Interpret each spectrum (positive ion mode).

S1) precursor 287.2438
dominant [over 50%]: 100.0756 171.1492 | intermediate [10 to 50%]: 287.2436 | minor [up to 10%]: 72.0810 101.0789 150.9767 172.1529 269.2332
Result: [M+H]+ of C14H30N4O2, probably N1,N12-Diacetylspermine, CC(=O)NCCCNCCCCNCCCNC(C)=O. Likely class: Carboximidic acids and derivatives. Confidence 0.73. tR 0.3 min.
Peak formulas, by exact mass: 287.2436 precursor; 269.2332 C14H29N4O+ loss of H2O; 171.1492 C9H19N2O+; 100.0756 C5H10NO+
Structure candidates for C14H30N4O2 [M+H]+, most likely first: N1,N12-Diacetylspermine, CC(=O)NCCCNCCCCNCCCNC(C)=O 0.73; none of these 0.27

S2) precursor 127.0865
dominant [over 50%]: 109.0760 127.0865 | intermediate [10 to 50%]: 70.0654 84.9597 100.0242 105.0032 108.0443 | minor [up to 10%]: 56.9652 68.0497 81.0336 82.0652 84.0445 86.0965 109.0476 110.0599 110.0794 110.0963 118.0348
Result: Ion C6H11N2O+, likely [M+H]+ of C6H10N2O; structure open. Confidence 0.89. tR 0.3 min.
Peak formulas, by exact mass: 127.0865 precursor; 110.0599 C6H8NO+ loss of NH3; 109.0760 C6H9N2+ loss of H2O; 82.0652 C5H8N+ loss of CH3NO; 81.0336 C5H5O+ loss of CH6N2; 70.0654 C4H8N+ loss of C2H3NO; 68.0497 C4H6N+ loss of C2H5NO

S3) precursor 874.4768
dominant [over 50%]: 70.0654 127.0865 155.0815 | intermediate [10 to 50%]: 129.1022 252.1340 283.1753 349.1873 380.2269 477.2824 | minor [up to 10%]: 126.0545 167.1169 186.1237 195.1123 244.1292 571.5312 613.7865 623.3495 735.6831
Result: Ion C40H64N11O11+, likely [M+H]+ of C40H63N11O11; structure open. Likely class: Polypeptides. Confidence 0.86. tR 0.5 min.
Peak formulas, by exact mass: 380.2269 C17H34NO8+; 252.1340 C12H18N3O3+; 244.1292 C10H18N3O4+; 195.1123 C10H15N2O2+; 186.1237 C8H16N3O2+; 155.0815 C7H11N2O2+; 129.1022 C6H13N2O+; 127.0865 C6H11N2O+; 126.0545 C6H8NO2+; 70.0654 C4H8N+
Structure candidates for C40H63N11O11 [M+H]+, most likely first: NCCCCC(NC(=O)CNC(=O)C1CCCN1C(=O)C1CCCN1C(=O)C1CCCN1C(=O)C1CCCN1C(=O)CN)C(=O)N1CCCC1C(=O)NC(CCC(N)=O)C(=O)O (in silico) 0.14; none of these 0.86

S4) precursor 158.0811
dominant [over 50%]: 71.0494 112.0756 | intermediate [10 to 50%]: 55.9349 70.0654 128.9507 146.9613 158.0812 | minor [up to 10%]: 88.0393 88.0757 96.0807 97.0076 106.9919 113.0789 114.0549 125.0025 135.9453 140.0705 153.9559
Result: Ion C7H12NO3+, likely [M+H]+ of C7H11NO3; structure open. Confidence 0.85. tR 0.5 min.
Peak formulas, by exact mass: 158.0812 precursor; 140.0705 C7H10NO2+ loss of H2O; 112.0756 C6H10NO+ loss of CH2O2; 88.0757 C4H10NO+ loss of C3H2O2; 88.0393 C3H6NO2+ loss of C4H6O; 71.0494 C4H7O+ loss of C3H5NO2; 70.0654 C4H8N+ loss of C3H4O3

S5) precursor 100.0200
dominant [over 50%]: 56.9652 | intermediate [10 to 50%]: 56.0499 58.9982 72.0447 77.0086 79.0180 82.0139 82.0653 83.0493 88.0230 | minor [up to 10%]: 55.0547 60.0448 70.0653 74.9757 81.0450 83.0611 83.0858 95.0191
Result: No annotation. tR 0.2 min.

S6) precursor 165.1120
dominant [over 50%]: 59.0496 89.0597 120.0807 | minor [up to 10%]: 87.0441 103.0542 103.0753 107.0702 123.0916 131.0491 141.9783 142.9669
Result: Small ions: 120.0807 C8H10N+, 107.0702 C4H11O3+, 103.0753 C5H11O2+, 89.0597 C4H9O2+, 59.0496 C3H7O+. tR 0.5 min.

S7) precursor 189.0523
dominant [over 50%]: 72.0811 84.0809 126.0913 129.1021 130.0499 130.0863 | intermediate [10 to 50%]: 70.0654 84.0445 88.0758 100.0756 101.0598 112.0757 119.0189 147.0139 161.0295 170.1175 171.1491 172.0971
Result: Small ions: 130.0499 C5H8NO3+, 112.0757 C6H10NO+, 101.0598 C5H9O2+, 100.0756 C5H10NO+, 84.0809 C5H10N+, 84.0445 C4H6NO+, 72.0811 C4H10N+, 70.0654 C4H8N+. tR 0.3 min.

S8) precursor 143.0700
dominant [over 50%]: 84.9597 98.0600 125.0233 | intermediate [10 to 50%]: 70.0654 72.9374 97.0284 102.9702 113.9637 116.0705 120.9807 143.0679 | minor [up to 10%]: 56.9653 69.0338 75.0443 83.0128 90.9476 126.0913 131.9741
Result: Neutral losses: C2H6O to 97.0284. Small ions: 98.0600 C5H8NO+, 97.0284 C5H5O2+, 83.0128 C4H3O2+, 75.0443 C3H7O2+, 70.0654 C4H8N+, 69.0338 C4H5O+. tR 0.4 min.

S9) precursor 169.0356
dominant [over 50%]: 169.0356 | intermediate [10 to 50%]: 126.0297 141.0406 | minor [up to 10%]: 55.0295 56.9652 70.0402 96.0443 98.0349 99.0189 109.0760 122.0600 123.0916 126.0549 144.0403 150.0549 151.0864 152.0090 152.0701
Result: [M+H]+ of C5H4N4O3, probably Uric acid, O=c1[nH]c(=O)c2[nH]c(O)nc2[nH]1. Likely class: Imidazopyrimidines. Confidence 0.86. tR 0.3 min.
Peak formulas, by exact mass: 169.0356 precursor; 141.0406 C4H5N4O2+ loss of CO; 126.0297 C4H4N3O2+ loss of HNCO; 99.0189 C3H3N2O2+ loss of C2H2N2O; 98.0349 C3H4N3O+ loss of C2HNO2; 55.0295 C2H3N2+
Structure candidates for C5H4N4O3 [M+H]+, most likely first: Uric acid, O=c1[nH]c(=O)c2[nH]c(O)nc2[nH]1 0.86; 2,4-dihydro-1H-pyrazolo[4,3-d]pyrimidine-3,5,7-trione, O=c1[nH]c(=O)c2[nH][nH]c(=O)c2[nH]1 0.04; none of these 0.10

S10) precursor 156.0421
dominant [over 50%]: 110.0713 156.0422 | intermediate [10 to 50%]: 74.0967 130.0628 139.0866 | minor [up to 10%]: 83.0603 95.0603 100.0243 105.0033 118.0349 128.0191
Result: Reads as inorganic or metal-containing ion. A better scan would help confirm this. Confidence 0.78. tR 0.2 min.

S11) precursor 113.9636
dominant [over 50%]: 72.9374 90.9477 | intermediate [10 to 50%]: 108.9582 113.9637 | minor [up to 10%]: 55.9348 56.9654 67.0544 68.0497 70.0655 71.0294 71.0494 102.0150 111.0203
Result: Likely iron adduct ion: FeC2H4NO+. Confidence 0.97. tR 0.6 min.

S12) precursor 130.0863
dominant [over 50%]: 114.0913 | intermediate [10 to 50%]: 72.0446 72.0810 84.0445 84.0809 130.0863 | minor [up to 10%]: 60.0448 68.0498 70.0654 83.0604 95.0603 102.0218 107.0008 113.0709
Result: Composition C6H12NO2+; not identified further. Likely class: Carboxylic acids and derivatives. Confidence 1.00. tR 0.3 min.
Peak formulas, by exact mass: 130.0863 precursor; 84.0809 C5H10N+ loss of CH2O2; 84.0445 C4H6NO+ loss of C2H6O; 72.0810 C4H10N+ loss of C2H2O2; 72.0446 C3H6NO+ loss of C3H6O; 70.0654 C4H8N+ loss of C2H4O2

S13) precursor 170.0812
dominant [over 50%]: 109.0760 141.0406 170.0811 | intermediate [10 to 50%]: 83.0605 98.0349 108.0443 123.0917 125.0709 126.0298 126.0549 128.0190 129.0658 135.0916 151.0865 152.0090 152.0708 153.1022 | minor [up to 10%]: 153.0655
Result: Ion formula probably C8H12NO3+. tR 0.3 min.

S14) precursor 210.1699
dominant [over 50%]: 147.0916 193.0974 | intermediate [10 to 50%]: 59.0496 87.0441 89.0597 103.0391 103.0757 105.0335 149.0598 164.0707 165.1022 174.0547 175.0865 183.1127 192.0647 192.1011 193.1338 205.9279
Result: Ion formula probably C9H24NO4+. The call may need more than this one scan. Much of the strong signal is not assigned to this ion. tR 0.5 min.

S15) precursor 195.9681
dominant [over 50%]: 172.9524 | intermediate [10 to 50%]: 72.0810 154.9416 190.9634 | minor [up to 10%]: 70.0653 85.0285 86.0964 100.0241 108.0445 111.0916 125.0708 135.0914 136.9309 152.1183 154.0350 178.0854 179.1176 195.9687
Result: Reads as inorganic or metal-containing ion. A better scan would help confirm this. Confidence 0.78. tR 0.3 min.

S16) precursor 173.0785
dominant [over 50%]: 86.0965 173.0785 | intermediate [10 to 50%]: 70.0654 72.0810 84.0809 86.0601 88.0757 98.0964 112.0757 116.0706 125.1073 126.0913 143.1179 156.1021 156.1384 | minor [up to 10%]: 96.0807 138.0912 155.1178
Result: Small ions: 116.0706 C5H10NO2+, 96.0807 C6H10N+, 70.0654 C4H8N+. tR 0.3 min.

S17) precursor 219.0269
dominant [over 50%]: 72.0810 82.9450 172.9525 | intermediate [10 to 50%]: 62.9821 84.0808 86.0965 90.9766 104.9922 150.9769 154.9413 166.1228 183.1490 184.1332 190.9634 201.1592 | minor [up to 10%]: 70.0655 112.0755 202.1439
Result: Small ions: 70.0655 C4H8N+. tR 0.3 min.

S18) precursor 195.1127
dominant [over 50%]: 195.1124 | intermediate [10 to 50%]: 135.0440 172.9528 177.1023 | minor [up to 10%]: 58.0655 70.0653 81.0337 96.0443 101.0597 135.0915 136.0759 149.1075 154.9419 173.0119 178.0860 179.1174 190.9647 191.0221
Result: Ion C10H15N2O2+, likely [M+H]+ of C10H14N2O2; structure open. Confidence 0.72. tR 0.4 min.
Peak formulas, by exact mass: 195.1124 precursor; 178.0860 C10H12NO2+ loss of NH3; 177.1023 C10H13N2O+ loss of H2O; 149.1075 C9H13N2+ loss of CH2O2; 136.0759 C8H10NO+ loss of C2H5NO; 135.0915 C8H11N2+ loss of C2H4O2; 135.0440 C8H7O2+ loss of C2H8N2; 101.0597 C5H9O2+ loss of C5H6N2; 96.0443 C5H6NO+ loss of C5H9NO; 81.0337 C5H5O+; 70.0653 C4H8N+; 58.0655 C3H8N+
Structure candidates, most likely first: MDAI, NC1Cc2cc3c(cc2C1)OCO3 as [M+NH4]+ 0.08; Laccarin, CC(O)=C1C(O)=NC2C1=NCCC2C as [M+H]+ 0.04; none of these 0.88

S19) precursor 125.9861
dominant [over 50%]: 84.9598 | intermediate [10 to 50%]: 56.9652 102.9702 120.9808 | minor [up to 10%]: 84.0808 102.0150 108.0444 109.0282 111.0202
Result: Likely calcium adduct ion: CaC3H4NO2+. Confidence 0.65. tR 0.6 min.

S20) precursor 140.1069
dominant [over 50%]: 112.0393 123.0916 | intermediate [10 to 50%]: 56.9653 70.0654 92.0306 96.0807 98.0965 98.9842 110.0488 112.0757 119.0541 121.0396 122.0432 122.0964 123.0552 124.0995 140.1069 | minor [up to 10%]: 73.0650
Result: Composition C8H14NO+; not identified further. Much of the strong signal is not assigned to this ion. tR 0.4 min.

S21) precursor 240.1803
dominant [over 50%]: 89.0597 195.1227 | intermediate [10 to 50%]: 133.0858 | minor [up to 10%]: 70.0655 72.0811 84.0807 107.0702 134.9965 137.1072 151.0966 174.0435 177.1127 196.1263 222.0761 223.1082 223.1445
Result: [M+NH4]+ of C10H22O5, probably 3,6,9,12-Tetraoxatetradecan-1-ol, CCOCCOCCOCCOCCO. Likely class: Organooxygen compounds. Confidence 0.72. tR 0.5 min.
Peak formulas, by exact mass: 195.1227 C8H19O5+ loss of C2H7N; 177.1127 C8H17O4+ loss of C2H9NO; 151.0966 C6H15O4+ loss of C4H11NO; 107.0702 C4H11O3+; 89.0597 C4H9O2+
Structure candidates for C10H22O5 [M+NH4]+, most likely first: 3,6,9,12-Tetraoxatetradecan-1-ol, CCOCCOCCOCCOCCO 0.72; none of these 0.28

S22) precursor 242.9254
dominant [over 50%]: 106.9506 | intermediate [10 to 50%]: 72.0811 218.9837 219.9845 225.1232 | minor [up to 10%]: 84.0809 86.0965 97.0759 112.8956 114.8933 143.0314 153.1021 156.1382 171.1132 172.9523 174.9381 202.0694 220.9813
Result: Reads as inorganic or metal-containing ion. Confidence 0.80. tR 0.3 min.

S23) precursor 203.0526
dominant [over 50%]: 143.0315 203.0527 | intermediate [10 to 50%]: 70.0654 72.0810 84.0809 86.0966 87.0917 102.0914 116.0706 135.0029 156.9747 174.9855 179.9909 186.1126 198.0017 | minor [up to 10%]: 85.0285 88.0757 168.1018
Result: Neutral losses: C2H4O2 to 143.0315. tR 0.3 min.

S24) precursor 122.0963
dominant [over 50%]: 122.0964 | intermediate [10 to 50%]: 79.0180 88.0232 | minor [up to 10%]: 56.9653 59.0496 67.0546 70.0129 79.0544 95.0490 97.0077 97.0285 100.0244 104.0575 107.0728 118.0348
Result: Ion formula probably C8H12N+. A better scan would help confirm this. tR 0.4 min.

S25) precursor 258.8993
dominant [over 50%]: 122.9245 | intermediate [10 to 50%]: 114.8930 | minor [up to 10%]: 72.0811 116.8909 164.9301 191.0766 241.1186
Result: Reads as inorganic or metal-containing ion. Confidence 0.80. tR 0.3 min.

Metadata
Organism or sample type: Homo sapiens
Mass spectrometer: Q Exactive
Study design: Untargeted LC-MS/MS of saliva from adults with a range of depressive symptoms, lean to obese, to link the oral microbiome and metabolome with obesity, depressive symptoms and inflammation. Saliva was collected at five times across one day. Water blanks and standard mixes were run alongside.
Preparation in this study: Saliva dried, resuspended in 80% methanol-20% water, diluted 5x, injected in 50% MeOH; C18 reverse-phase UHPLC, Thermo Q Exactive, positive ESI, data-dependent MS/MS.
Material: saliva
Time: 12:00 h
Extract: 80% methanol
Data set: SEED - Saliva Dataset
Keywords: saliva, human, SEED
